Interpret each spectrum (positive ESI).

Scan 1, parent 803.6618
strong (>30%): 184.0738
medium (5-30%): 104.1065 [C5H14NO+] 124.9985 [C4HN2O3+] 133.0827 164.9261 177.1136 178.0275 183.0998 184.1035 184.1288 185.0729 186.0814 202.0309 249.2644 294.1483 310.1868 468.9091 493.2177 504.3147 506.1344 507.2714 534.2314 534.3510 534.6772 563.5640 580.3497 660.7180 803.6656 [C45H92N2O7P+ (precursor)]
What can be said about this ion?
C45H92N2O7P+; most likely C45H88NO7P as [M+NH4]+. No structure assigned. Confidence 0.75. Retention time: 7.0 min.

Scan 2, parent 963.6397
strong (>30%): 482.3246
medium (5-30%): 341.3053 342.3094 464.3137 483.3270 526.2868 546.3566
weak (<5%): 140.0702 143.0811 216.0646 [C12H10NO3+] 293.2595 300.9273 310.3044 310.3763 323.2080 354.2904 421.2725 422.2808 423.2713 457.2322 465.3210 466.3226 482.4024 484.3327 485.3287 526.3206 622.9432 950.5485
What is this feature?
Tentative composition C46H97N2O14P2+. This scan alone may not settle the call. Confidence 0.80. Retention time: 7.4 min.

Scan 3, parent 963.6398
strong (>30%): 341.3051 [C21H41O3+] 482.3247
medium (5-30%): 342.3090 464.3154 483.3301 484.3348 524.3683
weak (<5%): 104.1019 198.0591 204.0882 310.3048 311.3066 340.4164 363.1258 365.1666 395.2500 421.2717 422.2744 465.3125 487.2877 504.2908 526.2913 547.3626 640.4631 680.4738 691.2863 737.3846 786.7929
Annotation?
Tentative composition C46H97N2O14P2+. This scan alone may not settle the call. Confidence 0.82. Retention time: 7.4 min.

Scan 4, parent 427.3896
strong (>30%): 324.3257 [C21H42NO+]
medium (5-30%): 324.3888 325.3288 326.3269
weak (<5%): 81.0645 85.0958 99.0761 103.9102 105.0643 109.0996 112.0727 118.0879 134.0888 137.0932 144.0769 149.1282 157.0895 159.0890 168.0834 169.0848 183.1076 184.0681 212.1391 213.0231 233.9772 252.2701 323.7429 354.3147
Best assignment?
C25H51N2O3+; most likely C25H50N2O3 as [M+H]+. No structure assigned. Confidence 0.87. Retention time: 7.5 min.
Ranked candidates for C25H50N2O3 [M+H]+: 0.38 carboxymethyl-dimethyl-[3-(octadecanoylamino)propyl]azanium, CCCCCCCCCCCCCCCCCC(=O)NCCC[N+](C)(C)CC(=O)[O-]; 0.07 CC(C)CCCCCCCCCCCCCCC(=O)NCCC[N+](C)(C)CC(=O)[O-]; 0.55 something else

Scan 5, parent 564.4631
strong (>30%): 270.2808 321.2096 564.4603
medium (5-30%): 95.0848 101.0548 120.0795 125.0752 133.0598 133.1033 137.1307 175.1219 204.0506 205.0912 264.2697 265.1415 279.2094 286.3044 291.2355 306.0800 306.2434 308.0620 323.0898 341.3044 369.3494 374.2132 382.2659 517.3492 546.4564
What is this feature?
Tentative composition C34H62NO5+. Retention time: 8.3 min.

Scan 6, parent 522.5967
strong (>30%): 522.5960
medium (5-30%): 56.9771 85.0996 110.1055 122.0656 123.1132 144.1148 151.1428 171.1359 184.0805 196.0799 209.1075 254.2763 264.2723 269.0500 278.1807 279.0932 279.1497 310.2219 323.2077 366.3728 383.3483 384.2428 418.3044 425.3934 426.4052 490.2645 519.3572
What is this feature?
Tentative composition C36H76N+. Some main peaks are unassigned, so the spectrum may be mixed. Retention time: 8.3 min.

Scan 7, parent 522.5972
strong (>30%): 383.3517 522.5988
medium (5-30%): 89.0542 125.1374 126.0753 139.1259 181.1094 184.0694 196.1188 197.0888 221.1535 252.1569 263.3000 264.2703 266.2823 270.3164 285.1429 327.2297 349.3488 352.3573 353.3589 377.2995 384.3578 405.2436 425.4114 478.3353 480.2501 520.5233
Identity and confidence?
Tentative composition C36H76N+. Retention time: 8.4 min.

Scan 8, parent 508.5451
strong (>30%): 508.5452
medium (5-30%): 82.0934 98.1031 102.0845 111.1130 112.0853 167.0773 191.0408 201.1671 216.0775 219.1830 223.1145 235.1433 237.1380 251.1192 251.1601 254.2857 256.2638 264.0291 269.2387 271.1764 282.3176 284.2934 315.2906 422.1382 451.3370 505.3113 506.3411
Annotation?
Tentative composition C34H70NO+. Retention time: 8.7 min.

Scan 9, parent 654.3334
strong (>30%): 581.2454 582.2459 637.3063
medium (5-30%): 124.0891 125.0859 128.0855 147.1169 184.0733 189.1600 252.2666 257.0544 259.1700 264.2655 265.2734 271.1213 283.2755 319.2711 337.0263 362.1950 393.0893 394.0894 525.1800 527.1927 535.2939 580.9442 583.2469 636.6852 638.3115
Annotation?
Mass differences fit NH3 to 637.3063. Low-mass fragments fit 147.1169 C11H15+. No confident formula. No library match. Retention time: 8.7 min.

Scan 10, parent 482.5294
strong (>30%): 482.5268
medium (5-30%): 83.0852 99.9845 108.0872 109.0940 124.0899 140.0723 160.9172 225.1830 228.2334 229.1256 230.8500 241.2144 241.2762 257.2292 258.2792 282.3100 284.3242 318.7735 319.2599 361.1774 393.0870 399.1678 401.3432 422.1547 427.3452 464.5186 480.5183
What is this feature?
The ion is C32H68NO+. This scan alone may not settle the call. Some main peaks are unassigned, so the spectrum may be mixed. Retention time: 8.8 min.

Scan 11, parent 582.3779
strong (>30%): 397.3675 [C25H49O3+] 398.3725
medium (5-30%): 83.0807 88.0374 98.9863 99.1138 107.0482 [C7H7O+] 111.1199 125.1440 137.1376 142.1219 [C8H16NO+] 155.0090 168.0089 184.0729 219.1508 219.1787 239.2304 247.2379 264.2684 [C18H34N+] 265.1449 [C15H21O4+] 286.3133 301.0579 323.3339 410.3574 411.3607 482.5400 579.1960 580.4979
What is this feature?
Tentatively the lipid LPS 22:0 (C28H56NO9P, [M+H]+). Confidence 0.52. Retention time: 8.8 min.

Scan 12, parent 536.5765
strong (>30%): 264.2677 [C18H34N+] 536.5779 [C36H74NO+ (precursor)]
medium (5-30%): 109.0983 123.1154 207.2576 252.2686 [C17H34N+] 256.2698 265.2694 280.2634 282.2765 282.3120 397.3692
weak (<5%): 130.0888 133.0644 165.1586 167.9910 206.1658 241.1561 266.2760 270.1892 270.3132 283.2844 284.2874 341.2680 490.4935 492.5737 502.4787 520.5086
What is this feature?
Tentative composition C36H74NO+. Confidence 0.74. Retention time: 9.5 min.

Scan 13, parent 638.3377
strong (>30%): 223.0490 [C4H17O6P2+] 271.2048 [C19H27O+] 279.1124 335.1775 453.1207 [C21H27O7P2+] 509.1862 [C25H35O7P2+] 621.3098 [C33H51O7P2+ (NH3 lost)]
medium (5-30%): 114.0895 121.1011 [C9H13+] 133.0987 213.1582 215.1437 [C15H19O+] 215.9725 241.0628 [C11H14O4P+] 271.2585 280.1121 [C21H14N+] 286.3043 297.1285 [C22H17O+] 508.5405 509.2427 509.5435 510.1945 [C25H36O7P2+•] 511.1907 [C24H35NO7P2+•] 565.2469 [C29H43O7P2+ (C4H11N lost)] 566.2448 [C28H42NO7P2+ (C5H12 lost)] 622.3127 623.3196 635.4045
What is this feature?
Tentative composition C33H54NO7P2+. Confidence 0.67. Retention time: 9.8 min.

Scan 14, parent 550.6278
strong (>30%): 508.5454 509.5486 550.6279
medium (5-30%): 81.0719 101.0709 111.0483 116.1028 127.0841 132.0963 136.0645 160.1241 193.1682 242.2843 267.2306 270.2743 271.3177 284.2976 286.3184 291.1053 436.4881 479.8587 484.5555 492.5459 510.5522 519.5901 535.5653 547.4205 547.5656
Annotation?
Tentative composition C38H80N+. Some main peaks are unassigned, so the spectrum may be mixed. Retention time: 10.1 min.

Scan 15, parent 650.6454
strong (>30%): 264.2690 [C18H34N+] 265.2709 282.2822
medium (5-30%): 85.1162 124.0835 138.1267 [C9H16N+] 143.0978 145.1070 147.0917 207.1233 252.2687 [C17H34N+] 266.2749 283.2811 313.2687 328.3170 351.3185 361.3331 442.2256 471.4269 525.2969 525.4244 605.5481 631.6344 632.6270 647.6472 647.8045 648.3813 648.6031
What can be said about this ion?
C42H84NO3+; most likely C42H83NO3 as [M+H]+. No structure assigned. Likely class: Sphingolipids. Confidence 0.77. Retention time: 10.2 min.

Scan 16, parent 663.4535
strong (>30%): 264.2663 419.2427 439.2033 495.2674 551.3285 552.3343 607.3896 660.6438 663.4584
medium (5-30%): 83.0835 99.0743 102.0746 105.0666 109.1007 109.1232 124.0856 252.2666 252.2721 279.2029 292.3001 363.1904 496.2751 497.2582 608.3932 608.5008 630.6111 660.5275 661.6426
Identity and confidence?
[M+H]+ of C42H63O4P; best candidate, uncertain: Tris(2,4-di-tert-butylphenyl)phosphate, CC(C)(C)c1ccc(OP(=O)(Oc2ccc(C(C)(C)C)cc2C(C)(C)C)Oc2ccc(C(C)(C)C)cc2C(C)(C)C)c(C(C)(C)C)c1. Retention time: 10.8 min.

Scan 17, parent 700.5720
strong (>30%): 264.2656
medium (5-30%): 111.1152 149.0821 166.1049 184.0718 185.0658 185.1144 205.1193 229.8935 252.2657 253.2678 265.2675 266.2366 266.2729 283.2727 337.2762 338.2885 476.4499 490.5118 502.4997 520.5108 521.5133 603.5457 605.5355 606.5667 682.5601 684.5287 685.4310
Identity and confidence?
The ion is C40H78NO8+. Retention time: 11.1 min.

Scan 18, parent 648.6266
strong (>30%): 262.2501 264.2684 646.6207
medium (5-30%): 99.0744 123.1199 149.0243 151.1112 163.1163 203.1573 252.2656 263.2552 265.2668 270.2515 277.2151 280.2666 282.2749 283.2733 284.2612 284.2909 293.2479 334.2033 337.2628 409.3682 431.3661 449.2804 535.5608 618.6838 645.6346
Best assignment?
C42H82NO3+; most likely C42H81NO3 as [M+H]+. No structure assigned. Some main peaks are unassigned, so the spectrum may be mixed. Retention time: 11.2 min.

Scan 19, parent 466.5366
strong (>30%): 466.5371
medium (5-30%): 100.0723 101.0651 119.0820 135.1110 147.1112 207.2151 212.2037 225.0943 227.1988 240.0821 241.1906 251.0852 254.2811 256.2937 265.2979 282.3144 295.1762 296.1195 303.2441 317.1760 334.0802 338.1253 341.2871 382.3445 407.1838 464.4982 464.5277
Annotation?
Tentative composition C32H68N+. This scan alone may not settle the call. Some main peaks are unassigned, so the spectrum may be mixed. Retention time: 11.7 min.

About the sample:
Species named by the depositors: Pseudomonas aeruginosa group
Instrument: maXis
Health: cystic fibrosis
Material: sputum culture in artificial CF medium
Setting: pH 5.5
Project: WinCF pH Experiments
